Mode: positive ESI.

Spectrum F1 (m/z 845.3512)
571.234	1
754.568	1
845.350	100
C48H54NaO12+; most likely C48H54O12 as [M+Na]+. No structure assigned. A better scan would help confirm this. Confidence 0.73. It comes off at 371 s.
Possible structures for C48H54O12 [M+Na]+ (probability): COC(=O)C(C)=C1C(=O)C(O)C2(C)C3=C(CCC(C(=O)OC)(C4=CC5=C(CC(C)(C(=O)OC)C6=CC7=C(C)C8CC8C7(C)C(O)C6=O)C6CC6C5(C)C(O)C4=O)C13)C1CC12: 0.29; COC(=O)C(C)=C1C(=O)C(O)C2(C)C3=C(CCC(C(=O)OC)(C4=CC5=C(CC(C(=O)OC)C6=C(C)C7=C(C)C8CC8C7(C)C(O)C6=O)C6CC6C5(C)C(O)C4=O)C13)C1CC12: 0.21; none of these: 0.50

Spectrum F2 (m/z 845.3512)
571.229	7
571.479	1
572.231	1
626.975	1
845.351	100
C48H54NaO12+; most likely C48H54O12 as [M+Na]+. No structure assigned. A better scan would help confirm this. Confidence 0.73. It comes off at 371 s.
Possible structures for C48H54O12 [M+Na]+ (probability): COC(=O)C(C)=C1C(=O)C(O)C2(C)C3=C(CCC(C(=O)OC)(C4=CC5=C(CC(C)(C(=O)OC)C6=CC7=C(C)C8CC8C7(C)C(O)C6=O)C6CC6C5(C)C(O)C4=O)C13)C1CC12: 0.29; COC(=O)C(C)=C1C(=O)C(O)C2(C)C3=C(CCC(C(=O)OC)(C4=CC5=C(CC(C(=O)OC)C6=C(C)C7=C(C)C8CC8C7(C)C(O)C6=O)C6CC6C5(C)C(O)C4=O)C13)C1CC12: 0.21; none of these: 0.50

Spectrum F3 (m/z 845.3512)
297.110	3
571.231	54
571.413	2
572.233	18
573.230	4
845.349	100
Tentatively COC(=O)C(C)=C1C(=O)C(O)C2(C)C3=C(CCC(C(=O)OC)(C4=CC5=C(CC(C(=O)OC)C6=C(C)C7=C(C)C8CC8C7(C)C(O)C6=O)C6CC6C5(C)C(O)C4=O)C13)C1CC12 or a related isomer (C48H54O12, [M+Na]+). Confidence 0.51. It comes off at 372 s.
Possible structures for C48H54O12 [M+Na]+ (probability): COC(=O)C(C)=C1C(=O)C(O)C2(C)C3=C(CCC(C(=O)OC)(C4=CC5=C(CC(C)(C(=O)OC)C6=CC7=C(C)C8CC8C7(C)C(O)C6=O)C6CC6C5(C)C(O)C4=O)C13)C1CC12: 0.30; COC(=O)C(C)=C1C(=O)C(O)C2(C)C3=C(CCC(C(=O)OC)(C4=CC5=C(CC(C(=O)OC)C6=C(C)C7=C(C)C8CC8C7(C)C(O)C6=O)C6CC6C5(C)C(O)C4=O)C13)C1CC12: 0.29; none of these: 0.41

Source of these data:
Species: Sarcandra glabra
Acquired on: 6520B Q-TOF LC/MS
Preparation in this study: Purified compound standards analysed by LC-MS/MS on an Agilent 6520B Q-TOF in positive ion mode.
Study design: Library of MS/MS spectra of lindenane sesquiterpenoid standards isolated from Sarcandra glabra. Each run is a single purified compound, so there is no comparative experimental design.
Run details: material: lindenane sesquiterpenoid standard, formula C48H54O12; run type: standard
Data set: Lindenane sesquiterpenoids from Sarcandra glabra
Repository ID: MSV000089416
